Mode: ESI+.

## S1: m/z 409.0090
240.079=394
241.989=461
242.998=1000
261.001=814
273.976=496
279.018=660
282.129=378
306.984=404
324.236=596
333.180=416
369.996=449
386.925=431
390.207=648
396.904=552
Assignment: Ranked ion formulas (unconfirmed): C17H14ClN2O4S2+ (score 0.19, explains 48%). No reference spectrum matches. It comes off at 40 s.

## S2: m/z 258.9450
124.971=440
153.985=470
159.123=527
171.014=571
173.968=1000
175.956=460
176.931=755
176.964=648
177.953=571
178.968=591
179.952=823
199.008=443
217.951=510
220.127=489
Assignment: Likely inorganic or metal-containing ion. Estimated probability 0.65. It comes off at 40 s.

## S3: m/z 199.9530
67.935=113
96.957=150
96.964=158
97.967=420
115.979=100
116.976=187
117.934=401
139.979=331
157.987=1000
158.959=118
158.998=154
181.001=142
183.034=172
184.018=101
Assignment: Likely inorganic or metal-containing ion. Estimated probability 0.65. It comes off at 40 s.

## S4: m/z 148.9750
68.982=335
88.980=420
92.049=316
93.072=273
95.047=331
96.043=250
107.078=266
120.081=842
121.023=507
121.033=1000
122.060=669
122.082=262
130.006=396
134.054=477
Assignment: Formula: undetermined. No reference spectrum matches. It comes off at 42 s.

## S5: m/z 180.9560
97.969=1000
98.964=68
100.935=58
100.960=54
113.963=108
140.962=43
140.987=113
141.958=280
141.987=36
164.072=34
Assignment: Likely inorganic or metal-containing ion. Estimated probability 0.80. It comes off at 44 s.

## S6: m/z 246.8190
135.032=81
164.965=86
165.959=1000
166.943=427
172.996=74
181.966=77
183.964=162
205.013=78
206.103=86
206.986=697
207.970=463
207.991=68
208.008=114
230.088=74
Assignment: Likely inorganic or metal-containing ion. Estimated probability 0.65. It comes off at 44 s.

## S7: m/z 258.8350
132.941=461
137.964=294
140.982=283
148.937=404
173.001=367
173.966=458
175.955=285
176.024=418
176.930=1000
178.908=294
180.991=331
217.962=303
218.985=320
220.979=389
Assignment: Likely inorganic or metal-containing ion. Estimated probability 0.65. It comes off at 44 s.

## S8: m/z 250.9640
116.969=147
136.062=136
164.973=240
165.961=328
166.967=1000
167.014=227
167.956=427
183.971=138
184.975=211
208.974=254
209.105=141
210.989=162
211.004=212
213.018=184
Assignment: Likely inorganic or metal-containing ion. Estimated probability 0.65. It comes off at 45 s.

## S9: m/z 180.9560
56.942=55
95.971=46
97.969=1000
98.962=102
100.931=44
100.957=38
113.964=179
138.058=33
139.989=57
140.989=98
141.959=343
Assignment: Likely inorganic or metal-containing ion. Estimated probability 0.80. It comes off at 45 s.

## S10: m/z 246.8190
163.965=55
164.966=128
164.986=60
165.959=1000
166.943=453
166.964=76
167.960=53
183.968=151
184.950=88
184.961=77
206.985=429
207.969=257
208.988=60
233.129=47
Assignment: Likely inorganic or metal-containing ion. Estimated probability 0.80. It comes off at 45 s.

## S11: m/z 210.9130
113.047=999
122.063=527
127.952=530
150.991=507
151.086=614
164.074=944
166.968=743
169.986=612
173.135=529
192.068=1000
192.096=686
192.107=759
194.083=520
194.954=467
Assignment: Best ion formula, uncertain: C5HClKN2OS+. It comes off at 46 s.

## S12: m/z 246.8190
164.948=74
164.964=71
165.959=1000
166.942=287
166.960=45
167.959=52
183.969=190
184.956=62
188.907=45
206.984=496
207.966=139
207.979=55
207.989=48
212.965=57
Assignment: Likely inorganic or metal-containing ion. Estimated probability 0.80. It comes off at 46 s.

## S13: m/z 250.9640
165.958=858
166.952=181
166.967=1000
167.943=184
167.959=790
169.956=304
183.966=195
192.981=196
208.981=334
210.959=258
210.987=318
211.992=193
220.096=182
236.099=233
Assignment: Likely inorganic or metal-containing ion. Estimated probability 0.65. It comes off at 46 s.

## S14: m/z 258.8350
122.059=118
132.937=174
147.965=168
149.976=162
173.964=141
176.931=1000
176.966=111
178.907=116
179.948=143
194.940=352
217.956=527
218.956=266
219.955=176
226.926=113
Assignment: Likely inorganic or metal-containing ion. Estimated probability 0.65. It comes off at 47 s.

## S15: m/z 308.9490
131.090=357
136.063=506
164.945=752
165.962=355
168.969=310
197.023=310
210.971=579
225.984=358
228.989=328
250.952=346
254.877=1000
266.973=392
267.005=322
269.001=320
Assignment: Precursor loses H3PO4 to 210.971. Formula: undetermined. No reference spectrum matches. It comes off at 48 s.

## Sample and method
Source: Lecanicillium psalliotae
Instrument: Xevo TQ MS
Study design: Pure cultures of the hyperparasitic fungus Lecanicillium psalliotae were grown on different solid substrates (oats, brown rice, white rice, coffee) to compare their metabolite profiles. Runs include blanks and a pooled QC.
Medium: coffee
Strain: H35
Title: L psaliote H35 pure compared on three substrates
